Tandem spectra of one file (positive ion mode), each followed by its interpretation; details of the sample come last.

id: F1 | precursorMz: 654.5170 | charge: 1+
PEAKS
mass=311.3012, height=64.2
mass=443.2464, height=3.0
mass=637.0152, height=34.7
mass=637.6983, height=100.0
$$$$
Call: Tentative composition C34H72NO10+. Much of the strong signal is not assigned to this ion. Elutes at 667 s.

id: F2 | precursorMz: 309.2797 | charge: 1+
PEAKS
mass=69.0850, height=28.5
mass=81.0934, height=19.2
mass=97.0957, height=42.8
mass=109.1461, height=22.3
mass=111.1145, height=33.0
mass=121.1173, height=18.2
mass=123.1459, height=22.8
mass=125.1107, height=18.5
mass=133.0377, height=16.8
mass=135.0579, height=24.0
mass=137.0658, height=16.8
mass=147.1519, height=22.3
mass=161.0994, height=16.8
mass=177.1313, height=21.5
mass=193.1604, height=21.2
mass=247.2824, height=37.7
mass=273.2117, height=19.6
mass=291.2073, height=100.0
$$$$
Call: Tentative composition C20H37O2+. Much of the strong signal is not assigned to this ion. Elutes at 669 s.

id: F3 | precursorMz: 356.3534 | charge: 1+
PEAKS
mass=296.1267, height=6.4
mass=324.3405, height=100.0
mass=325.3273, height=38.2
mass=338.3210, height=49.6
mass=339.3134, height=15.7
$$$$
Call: The ion is C22H46NO2+. Elutes at 669 s.

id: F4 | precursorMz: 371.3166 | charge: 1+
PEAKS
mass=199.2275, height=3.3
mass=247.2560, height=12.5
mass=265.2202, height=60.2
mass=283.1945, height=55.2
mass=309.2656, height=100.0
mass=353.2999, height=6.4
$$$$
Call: The ion is C22H43O4+. This scan alone may not settle the call. Much of the strong signal is not assigned to this ion. Elutes at 670 s.

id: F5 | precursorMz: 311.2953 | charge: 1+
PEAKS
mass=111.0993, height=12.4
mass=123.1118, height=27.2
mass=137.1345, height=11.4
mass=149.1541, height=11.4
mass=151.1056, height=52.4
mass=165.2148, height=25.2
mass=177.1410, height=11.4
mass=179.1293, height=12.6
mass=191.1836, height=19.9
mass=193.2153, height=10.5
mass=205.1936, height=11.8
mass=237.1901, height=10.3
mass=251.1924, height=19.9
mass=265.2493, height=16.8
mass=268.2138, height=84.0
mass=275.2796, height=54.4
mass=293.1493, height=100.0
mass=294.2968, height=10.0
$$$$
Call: Tentative composition C20H39O2+. Much of the strong signal is not assigned to this ion. Elutes at 670 s.

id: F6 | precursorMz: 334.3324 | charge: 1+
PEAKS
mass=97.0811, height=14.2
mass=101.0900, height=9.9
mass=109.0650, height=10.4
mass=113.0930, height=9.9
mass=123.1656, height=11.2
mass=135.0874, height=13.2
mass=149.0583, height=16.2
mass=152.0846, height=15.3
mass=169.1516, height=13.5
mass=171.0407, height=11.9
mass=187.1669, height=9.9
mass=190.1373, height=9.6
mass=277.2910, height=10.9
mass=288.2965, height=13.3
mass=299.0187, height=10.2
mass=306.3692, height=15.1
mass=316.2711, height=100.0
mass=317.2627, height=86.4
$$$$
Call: Fragments with one fitting formula: 109.0650 C7H9O+. Elutes at 673 s.

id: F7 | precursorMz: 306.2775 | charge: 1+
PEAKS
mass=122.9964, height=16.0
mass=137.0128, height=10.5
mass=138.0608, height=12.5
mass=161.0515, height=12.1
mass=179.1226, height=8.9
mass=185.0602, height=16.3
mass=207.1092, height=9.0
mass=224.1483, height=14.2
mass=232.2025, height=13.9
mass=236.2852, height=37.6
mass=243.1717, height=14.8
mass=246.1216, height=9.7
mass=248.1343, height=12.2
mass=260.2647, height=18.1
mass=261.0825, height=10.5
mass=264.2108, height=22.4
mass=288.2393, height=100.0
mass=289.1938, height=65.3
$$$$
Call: The ion is C18H37NNaO+. Another ion of the same compound would help confirm this. Much of the strong signal is not assigned to this ion. Elutes at 674 s.

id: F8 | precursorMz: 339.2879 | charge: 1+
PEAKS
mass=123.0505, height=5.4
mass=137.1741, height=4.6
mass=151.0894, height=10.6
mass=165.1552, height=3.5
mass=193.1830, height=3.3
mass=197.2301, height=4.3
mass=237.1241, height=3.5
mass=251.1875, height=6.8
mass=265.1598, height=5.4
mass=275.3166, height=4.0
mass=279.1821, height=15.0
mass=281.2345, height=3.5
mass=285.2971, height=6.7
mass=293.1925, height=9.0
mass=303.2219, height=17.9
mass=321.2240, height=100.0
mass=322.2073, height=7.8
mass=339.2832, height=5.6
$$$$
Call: Tentative composition C19H40NaO3+. Another ion of the same compound would help confirm this. Much of the strong signal is not assigned to this ion. Elutes at 674 s.

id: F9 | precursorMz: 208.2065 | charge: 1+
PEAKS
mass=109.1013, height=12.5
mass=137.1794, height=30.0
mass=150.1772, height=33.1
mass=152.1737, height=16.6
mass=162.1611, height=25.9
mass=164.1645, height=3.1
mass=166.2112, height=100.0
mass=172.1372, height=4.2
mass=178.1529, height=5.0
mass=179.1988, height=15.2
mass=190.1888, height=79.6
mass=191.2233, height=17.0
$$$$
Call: Tentative composition C14H26N+. This scan alone may not settle the call. Much of the strong signal is not assigned to this ion. Elutes at 675 s.

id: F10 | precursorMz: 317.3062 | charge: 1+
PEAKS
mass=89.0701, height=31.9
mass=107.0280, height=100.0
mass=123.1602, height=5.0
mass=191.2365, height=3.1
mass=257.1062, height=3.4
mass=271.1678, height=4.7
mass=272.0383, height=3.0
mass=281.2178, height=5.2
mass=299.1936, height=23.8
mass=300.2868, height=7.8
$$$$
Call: Tentative composition C19H41O3+. This scan alone may not settle the call. Much of the strong signal is not assigned to this ion. Elutes at 680 s.

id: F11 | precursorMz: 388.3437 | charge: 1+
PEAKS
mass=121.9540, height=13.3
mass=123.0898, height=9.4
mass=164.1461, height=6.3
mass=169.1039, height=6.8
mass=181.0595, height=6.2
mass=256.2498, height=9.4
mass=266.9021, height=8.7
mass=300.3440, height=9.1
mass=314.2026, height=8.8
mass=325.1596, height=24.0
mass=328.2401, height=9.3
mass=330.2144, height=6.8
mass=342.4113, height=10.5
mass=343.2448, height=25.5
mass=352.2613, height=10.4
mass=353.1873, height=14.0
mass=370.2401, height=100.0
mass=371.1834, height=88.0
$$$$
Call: Tentative composition C22H46NO4+. This scan alone may not settle the call. Much of the strong signal is not assigned to this ion. Elutes at 681 s.

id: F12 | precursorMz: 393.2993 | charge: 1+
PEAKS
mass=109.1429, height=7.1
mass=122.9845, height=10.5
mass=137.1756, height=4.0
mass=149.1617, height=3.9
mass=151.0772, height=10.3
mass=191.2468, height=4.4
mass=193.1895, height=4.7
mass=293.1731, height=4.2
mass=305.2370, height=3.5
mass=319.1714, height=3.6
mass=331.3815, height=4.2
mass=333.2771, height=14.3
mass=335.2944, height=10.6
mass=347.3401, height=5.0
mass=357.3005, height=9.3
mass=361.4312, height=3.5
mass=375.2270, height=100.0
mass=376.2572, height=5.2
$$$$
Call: The ion is C22H42NaO4+. Another ion of the same compound would help confirm this. Much of the strong signal is not assigned to this ion. Elutes at 681 s.

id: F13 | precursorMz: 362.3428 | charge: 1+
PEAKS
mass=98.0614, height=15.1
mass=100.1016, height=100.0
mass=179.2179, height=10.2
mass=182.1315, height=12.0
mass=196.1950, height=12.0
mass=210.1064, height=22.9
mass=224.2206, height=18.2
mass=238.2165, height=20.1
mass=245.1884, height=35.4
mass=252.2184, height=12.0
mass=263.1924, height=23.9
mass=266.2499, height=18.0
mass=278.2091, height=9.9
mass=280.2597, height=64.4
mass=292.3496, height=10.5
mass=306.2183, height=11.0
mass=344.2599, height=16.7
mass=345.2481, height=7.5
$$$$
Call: Tentative composition C24H44NO+. Much of the strong signal is not assigned to this ion. Elutes at 684 s.

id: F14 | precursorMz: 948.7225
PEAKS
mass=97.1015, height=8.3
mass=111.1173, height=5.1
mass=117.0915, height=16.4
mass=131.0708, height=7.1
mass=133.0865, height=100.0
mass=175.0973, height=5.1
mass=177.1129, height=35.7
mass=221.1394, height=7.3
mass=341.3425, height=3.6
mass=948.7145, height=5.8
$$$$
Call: Tentatively CCCCCCCCCCCCCCCCCCOCCOCCOCCOCCOCCOCCOCCOCCOCCOCCOCCOCCOCCOCCOCCO or a related isomer (C48H98O16, [M+NH4]+). Estimated probability 0.61. Elutes at 684 s.
Ranked candidates for C48H98O16 [M+NH4]+: CCCCCCCCCCCCCCCCCCOCCOCCOCCOCCOCCOCCOCCOCCOCCOCCOCCOCCOCCOCCOCCO 0.61 | none of these 0.39
Peak assignments: m/z 97.1015 C7H13+ | m/z 111.1173 C8H15+ | m/z 117.0915 C6H13O2+ | m/z 131.0708 C6H11O3+ | m/z 133.0865 C6H13O3+ | m/z 175.0973 C8H15O4+ | m/z 177.1129 C8H17O4+ | m/z 221.1394 C10H21O5+ | m/z 948.7145 C48H102NO16+ precursor

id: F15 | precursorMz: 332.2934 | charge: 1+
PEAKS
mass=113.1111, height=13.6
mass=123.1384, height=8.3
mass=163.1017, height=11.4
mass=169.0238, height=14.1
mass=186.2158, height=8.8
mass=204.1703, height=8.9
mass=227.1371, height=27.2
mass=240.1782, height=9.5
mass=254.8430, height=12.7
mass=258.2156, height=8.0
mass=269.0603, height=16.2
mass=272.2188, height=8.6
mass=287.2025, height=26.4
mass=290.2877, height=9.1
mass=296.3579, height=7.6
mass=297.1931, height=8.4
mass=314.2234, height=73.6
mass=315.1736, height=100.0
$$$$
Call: Tentative composition C20H39NNaO+. Another ion of the same compound would help confirm this. Much of the strong signal is not assigned to this ion. Elutes at 689 s.

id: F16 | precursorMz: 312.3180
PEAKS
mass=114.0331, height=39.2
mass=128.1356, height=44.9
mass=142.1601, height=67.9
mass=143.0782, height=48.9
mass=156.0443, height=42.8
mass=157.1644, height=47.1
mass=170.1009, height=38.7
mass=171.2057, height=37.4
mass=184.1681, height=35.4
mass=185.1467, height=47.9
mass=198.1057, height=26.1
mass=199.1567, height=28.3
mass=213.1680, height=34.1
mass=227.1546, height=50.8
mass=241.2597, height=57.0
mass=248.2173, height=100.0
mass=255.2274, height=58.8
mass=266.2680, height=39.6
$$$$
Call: Unknown. Elutes at 691 s.

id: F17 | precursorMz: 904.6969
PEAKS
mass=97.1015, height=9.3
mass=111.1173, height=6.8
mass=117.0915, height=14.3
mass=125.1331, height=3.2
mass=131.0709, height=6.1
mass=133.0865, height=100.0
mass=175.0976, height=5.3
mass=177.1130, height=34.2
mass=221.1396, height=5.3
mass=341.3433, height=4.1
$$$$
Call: Tentatively CCCCCCCCCCCCCCCCCCOCCOCCOCCOCCOCCOCCOCCOCCOCCOCCOCCOCCOCCOCCO or a related isomer (C46H94O15, [M+NH4]+). Estimated probability 0.59. Elutes at 694 s.
Ranked candidates for C46H94O15 [M+NH4]+: CCCCCCCCCCCCCCCCCCOCCOCCOCCOCCOCCOCCOCCOCCOCCOCCOCCOCCOCCOCCO 0.59 | none of these 0.41
Peak assignments: m/z 97.1015 C7H13+ | m/z 111.1173 C8H15+ | m/z 117.0915 C6H13O2+ | m/z 131.0709 C6H11O3+ | m/z 133.0865 C6H13O3+ | m/z 175.0976 C8H15O4+ | m/z 177.1130 C8H17O4+ | m/z 221.1396 C10H21O5+ | m/z 341.3433 C22H45O2+

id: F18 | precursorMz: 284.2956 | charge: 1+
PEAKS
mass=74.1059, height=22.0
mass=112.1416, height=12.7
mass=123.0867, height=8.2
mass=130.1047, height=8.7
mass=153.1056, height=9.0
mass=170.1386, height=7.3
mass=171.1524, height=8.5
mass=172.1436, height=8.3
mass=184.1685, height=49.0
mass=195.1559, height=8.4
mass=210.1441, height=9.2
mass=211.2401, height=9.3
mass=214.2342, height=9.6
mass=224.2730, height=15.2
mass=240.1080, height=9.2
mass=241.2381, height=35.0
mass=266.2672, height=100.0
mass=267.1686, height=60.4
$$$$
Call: Tentative composition C18H38NO+. Much of the strong signal is not assigned to this ion. Elutes at 700 s.

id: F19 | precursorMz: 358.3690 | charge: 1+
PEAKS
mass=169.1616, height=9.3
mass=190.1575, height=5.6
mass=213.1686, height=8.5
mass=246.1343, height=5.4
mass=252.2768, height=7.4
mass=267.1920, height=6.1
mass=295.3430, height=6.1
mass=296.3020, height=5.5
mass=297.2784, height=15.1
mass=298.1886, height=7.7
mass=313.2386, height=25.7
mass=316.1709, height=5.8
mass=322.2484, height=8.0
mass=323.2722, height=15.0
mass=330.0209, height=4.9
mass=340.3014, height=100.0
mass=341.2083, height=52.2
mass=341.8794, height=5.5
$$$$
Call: Tentative composition C22H48NO2+. Elutes at 702 s.

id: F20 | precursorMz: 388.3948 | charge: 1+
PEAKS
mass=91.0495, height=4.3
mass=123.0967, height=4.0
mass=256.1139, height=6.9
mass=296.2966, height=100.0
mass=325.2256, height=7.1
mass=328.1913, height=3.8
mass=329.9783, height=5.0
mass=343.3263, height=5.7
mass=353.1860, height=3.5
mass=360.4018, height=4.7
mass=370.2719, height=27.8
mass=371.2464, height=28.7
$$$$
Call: The ion is C27H50N+. This scan alone may not settle the call. Much of the strong signal is not assigned to this ion. Elutes at 703 s.

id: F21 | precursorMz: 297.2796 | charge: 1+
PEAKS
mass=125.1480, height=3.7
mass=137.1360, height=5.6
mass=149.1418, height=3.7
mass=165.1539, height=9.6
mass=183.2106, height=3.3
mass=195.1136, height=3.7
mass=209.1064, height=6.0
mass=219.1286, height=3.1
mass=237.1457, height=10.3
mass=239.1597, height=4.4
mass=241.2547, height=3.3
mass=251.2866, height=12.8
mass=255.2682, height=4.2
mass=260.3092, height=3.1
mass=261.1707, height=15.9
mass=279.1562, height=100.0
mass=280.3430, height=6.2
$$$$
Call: Tentative composition C19H37O2+. Much of the strong signal is not assigned to this ion. Elutes at 703 s.

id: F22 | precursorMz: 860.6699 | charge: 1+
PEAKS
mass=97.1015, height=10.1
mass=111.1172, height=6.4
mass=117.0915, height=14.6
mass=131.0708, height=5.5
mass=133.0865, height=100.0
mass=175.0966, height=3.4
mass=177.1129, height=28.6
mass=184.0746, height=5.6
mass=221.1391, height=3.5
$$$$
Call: Tentatively CCCCCCCCCCCCCCCCCCOCCOCCOCCOCCOCCOCCOCCOCCOCCOCCOCCOCCOCCO or a related isomer (C44H90O14, [M+NH4]+). Class: Organooxygen compounds. Estimated probability 0.54. Elutes at 704 s.
Ranked candidates for C44H90O14 [M+NH4]+: CCCCCCCCCCCCCCCCCCOCCOCCOCCOCCOCCOCCOCCOCCOCCOCCOCCOCCOCCO 0.54 | none of these 0.46
Peak assignments: m/z 97.1015 C7H13+ | m/z 111.1172 C8H15+ | m/z 117.0915 C6H13O2+ | m/z 131.0708 C6H11O3+ | m/z 133.0865 C6H13O3+ | m/z 177.1129 C8H17O4+

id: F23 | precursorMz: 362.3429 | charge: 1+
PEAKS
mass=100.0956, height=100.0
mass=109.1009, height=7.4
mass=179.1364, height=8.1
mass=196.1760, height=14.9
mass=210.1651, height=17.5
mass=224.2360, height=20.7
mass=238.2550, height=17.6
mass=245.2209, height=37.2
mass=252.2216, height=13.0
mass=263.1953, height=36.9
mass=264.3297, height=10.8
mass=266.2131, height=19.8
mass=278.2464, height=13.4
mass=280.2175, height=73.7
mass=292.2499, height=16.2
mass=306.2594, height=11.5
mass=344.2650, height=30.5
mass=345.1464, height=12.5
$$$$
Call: Tentative composition C24H44NO+. Much of the strong signal is not assigned to this ion. Elutes at 706 s.

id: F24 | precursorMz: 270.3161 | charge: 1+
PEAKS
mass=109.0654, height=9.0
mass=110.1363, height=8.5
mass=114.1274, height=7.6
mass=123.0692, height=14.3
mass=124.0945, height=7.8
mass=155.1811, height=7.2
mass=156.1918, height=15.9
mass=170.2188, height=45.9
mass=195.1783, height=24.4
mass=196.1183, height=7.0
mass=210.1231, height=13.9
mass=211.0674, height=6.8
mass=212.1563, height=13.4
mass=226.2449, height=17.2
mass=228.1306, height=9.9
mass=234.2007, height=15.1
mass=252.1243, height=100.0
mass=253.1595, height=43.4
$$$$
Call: Tentative composition C18H40N+. Much of the strong signal is not assigned to this ion. Elutes at 707 s.

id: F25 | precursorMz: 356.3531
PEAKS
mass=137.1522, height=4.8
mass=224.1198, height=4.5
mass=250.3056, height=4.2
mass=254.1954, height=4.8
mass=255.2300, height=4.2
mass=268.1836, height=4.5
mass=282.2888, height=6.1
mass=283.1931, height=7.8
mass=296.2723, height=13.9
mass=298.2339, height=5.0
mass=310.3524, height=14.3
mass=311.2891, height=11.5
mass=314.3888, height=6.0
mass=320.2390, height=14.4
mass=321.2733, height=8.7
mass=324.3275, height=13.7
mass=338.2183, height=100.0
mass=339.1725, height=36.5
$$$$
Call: Tentative composition C22H46NO2+. Much of the strong signal is not assigned to this ion. Elutes at 708 s.

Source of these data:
Species: Homo sapiens
Mass spectrometer: LTQ Orbitrap Velos
Study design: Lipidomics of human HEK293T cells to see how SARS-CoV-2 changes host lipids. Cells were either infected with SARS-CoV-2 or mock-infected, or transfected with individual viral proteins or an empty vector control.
Strain: HEK293T-ACE2
Material: cells
Treatment: SARS-CoV-2 infection (USA-WA1/2020)
Time: 24 h
Dataset: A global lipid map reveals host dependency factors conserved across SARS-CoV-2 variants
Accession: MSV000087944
